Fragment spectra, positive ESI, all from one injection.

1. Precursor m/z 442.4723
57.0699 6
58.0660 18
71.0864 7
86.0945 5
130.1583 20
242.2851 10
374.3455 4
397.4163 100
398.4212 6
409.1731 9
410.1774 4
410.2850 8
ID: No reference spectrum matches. Tentative formulas, best first: C27H60N3O+ 0.16. Precursor loses C2H7N to 397.4163. Elutes at 16.5 min.

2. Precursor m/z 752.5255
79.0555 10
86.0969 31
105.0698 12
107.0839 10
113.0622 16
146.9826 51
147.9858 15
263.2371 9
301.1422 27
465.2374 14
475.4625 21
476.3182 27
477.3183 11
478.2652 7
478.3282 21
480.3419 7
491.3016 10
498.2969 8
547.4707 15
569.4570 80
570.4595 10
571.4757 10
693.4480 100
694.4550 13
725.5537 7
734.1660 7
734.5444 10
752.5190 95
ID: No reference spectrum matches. Formula: undetermined. Elutes at 15.9 min.

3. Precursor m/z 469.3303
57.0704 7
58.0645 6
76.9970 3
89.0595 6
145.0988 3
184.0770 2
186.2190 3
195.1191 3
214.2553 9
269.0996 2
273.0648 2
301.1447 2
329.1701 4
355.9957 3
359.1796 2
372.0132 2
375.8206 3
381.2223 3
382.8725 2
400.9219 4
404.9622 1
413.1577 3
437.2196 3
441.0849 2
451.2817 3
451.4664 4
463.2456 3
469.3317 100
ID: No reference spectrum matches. Formula: undetermined. Elutes at 15.9 min.

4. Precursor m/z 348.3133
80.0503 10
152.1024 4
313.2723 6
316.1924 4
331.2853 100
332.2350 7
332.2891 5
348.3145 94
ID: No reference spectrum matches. Formula: undetermined. Precursor loses NH3 to 331.2853. Elutes at 15.3 min.

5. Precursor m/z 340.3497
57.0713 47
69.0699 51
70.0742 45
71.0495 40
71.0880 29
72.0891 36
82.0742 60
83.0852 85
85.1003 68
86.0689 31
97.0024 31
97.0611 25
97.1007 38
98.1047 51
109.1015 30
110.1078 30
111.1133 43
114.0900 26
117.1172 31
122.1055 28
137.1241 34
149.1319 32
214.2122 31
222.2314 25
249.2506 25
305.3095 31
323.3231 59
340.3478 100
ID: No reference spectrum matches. Formula: undetermined. Precursor loses NH3 to 323.3231. Elutes at 17.0 min.

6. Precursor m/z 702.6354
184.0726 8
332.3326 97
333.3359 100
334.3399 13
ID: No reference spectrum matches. Tentative formulas, best first: C45H84NO4+ 0.66. Elutes at 15.4 min.

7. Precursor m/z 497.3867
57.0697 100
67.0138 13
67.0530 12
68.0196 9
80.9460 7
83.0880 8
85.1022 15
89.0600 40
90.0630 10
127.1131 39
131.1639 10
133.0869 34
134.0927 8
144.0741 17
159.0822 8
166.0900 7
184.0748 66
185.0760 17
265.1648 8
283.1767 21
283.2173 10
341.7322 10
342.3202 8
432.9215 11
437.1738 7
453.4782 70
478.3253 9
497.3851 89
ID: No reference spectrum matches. Formula: undetermined. Elutes at 16.1 min.

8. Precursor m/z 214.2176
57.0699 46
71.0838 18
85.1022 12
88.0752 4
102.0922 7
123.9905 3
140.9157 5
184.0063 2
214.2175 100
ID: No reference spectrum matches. Formula: undetermined. Elutes at 16.8 min.

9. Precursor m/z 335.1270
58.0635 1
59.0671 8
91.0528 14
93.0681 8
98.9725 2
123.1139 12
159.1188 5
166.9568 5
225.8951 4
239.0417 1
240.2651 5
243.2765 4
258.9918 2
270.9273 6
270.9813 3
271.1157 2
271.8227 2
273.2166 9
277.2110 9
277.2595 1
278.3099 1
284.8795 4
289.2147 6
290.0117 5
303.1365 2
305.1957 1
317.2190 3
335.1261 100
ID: Ion formula probably C21H19O4+. Elutes at 15.6 min.

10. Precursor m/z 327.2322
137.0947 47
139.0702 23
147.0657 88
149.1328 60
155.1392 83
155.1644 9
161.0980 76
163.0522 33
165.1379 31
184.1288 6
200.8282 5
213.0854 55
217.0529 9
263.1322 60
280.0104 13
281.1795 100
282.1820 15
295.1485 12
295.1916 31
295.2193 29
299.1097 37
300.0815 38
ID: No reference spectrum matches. Formula: undetermined. Elutes at 15.8 min.

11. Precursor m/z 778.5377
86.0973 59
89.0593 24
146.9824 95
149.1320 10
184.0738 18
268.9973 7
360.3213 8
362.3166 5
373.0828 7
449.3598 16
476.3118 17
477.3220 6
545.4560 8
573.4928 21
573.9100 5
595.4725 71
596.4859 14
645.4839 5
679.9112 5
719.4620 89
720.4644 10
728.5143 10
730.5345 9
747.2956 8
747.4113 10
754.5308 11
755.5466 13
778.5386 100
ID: Tentatively the lipid PC 34:3 (C42H78NO8P, [M+Na]+). A better scan would help confirm this. Estimated probability 0.62. Elutes at 17.2 min.

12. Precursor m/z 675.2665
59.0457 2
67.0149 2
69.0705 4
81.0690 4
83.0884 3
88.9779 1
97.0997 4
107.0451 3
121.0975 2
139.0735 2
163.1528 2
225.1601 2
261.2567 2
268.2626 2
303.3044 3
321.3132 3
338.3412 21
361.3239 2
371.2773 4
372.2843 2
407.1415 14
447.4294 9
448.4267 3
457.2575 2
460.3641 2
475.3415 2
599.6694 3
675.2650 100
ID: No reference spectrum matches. Formula: undetermined. Elutes at 16.9 min.

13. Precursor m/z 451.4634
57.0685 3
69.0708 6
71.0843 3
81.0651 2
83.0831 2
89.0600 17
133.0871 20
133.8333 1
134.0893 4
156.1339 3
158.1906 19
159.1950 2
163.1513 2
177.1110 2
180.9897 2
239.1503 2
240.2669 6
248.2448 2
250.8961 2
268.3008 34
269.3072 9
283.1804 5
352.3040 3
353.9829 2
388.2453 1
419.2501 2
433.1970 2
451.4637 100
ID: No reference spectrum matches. Formula: undetermined. Elutes at 17.4 min.

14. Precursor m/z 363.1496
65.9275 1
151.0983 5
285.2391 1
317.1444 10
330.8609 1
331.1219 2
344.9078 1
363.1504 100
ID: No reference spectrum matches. Tentative formulas, best first: C13H23N4O8+ 0.18. Precursor loses CH4O to 331.1219, CH2O2 to 317.1444. Elutes at 15.2 min.

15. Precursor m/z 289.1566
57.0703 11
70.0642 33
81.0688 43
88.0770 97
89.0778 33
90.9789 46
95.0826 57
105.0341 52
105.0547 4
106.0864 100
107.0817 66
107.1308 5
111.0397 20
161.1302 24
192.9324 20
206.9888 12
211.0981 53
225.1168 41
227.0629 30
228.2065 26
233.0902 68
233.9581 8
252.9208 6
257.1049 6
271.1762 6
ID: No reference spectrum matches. Formula: undetermined. Elutes at 15.7 min.

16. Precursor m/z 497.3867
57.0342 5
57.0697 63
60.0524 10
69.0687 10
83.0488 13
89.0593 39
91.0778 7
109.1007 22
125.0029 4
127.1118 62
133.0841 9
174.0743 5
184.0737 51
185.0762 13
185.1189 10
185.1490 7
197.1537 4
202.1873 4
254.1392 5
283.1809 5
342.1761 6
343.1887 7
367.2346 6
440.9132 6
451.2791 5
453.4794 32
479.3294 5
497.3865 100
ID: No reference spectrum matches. Formula: undetermined. Elutes at 16.6 min.

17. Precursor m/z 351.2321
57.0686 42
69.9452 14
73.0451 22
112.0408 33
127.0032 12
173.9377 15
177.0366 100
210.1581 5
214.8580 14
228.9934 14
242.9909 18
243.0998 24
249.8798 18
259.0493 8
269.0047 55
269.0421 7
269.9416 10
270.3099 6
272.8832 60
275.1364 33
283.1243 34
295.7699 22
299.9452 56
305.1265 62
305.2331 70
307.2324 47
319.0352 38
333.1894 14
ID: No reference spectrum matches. Formula: undetermined. Elutes at 15.4 min.

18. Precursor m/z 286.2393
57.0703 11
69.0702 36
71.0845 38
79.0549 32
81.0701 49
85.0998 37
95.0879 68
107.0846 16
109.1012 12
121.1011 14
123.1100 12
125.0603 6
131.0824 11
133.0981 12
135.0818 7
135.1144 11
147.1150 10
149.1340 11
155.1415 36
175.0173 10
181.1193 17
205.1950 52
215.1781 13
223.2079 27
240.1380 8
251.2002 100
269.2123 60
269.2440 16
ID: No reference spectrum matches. Formula: undetermined. Precursor loses NH3 to 269.2123. Elutes at 15.7 min.

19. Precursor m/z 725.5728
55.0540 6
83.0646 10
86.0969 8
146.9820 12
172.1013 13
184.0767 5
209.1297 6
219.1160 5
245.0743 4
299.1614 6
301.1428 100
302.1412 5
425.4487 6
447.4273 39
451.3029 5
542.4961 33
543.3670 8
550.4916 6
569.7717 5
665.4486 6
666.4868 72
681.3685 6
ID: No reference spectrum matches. Formula: undetermined. Elutes at 15.8 min.

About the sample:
Organism: Mus musculus
Acquired on: 6545 Q-TOF LC/MS
Preparation in this study: BALF extracted with chloroform-methanol-water (1:3:1); Agilent 6545 Q-TOF, Poroshell 120 SB-C18 reversed-phase column, positive ESI mode, MS1 threshold 1E4, MS2 1E3.
Study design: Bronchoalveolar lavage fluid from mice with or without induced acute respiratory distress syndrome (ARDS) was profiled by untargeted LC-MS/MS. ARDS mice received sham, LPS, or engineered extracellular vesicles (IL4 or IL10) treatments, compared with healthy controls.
Extract: chloroform-methanol-water (1:3:1)
Material: bronchoalveolar lavage fluid
Latitude and longitude as deposited: 40.00 N, 83.02 W
Treatment: ARDS, engineered EVs (IL4)
Health: ARDS
Data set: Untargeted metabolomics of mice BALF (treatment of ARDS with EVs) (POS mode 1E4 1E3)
Tags: BALF, Mouse, ARDS, lung inflammation, Extracellular vesicles
Accession: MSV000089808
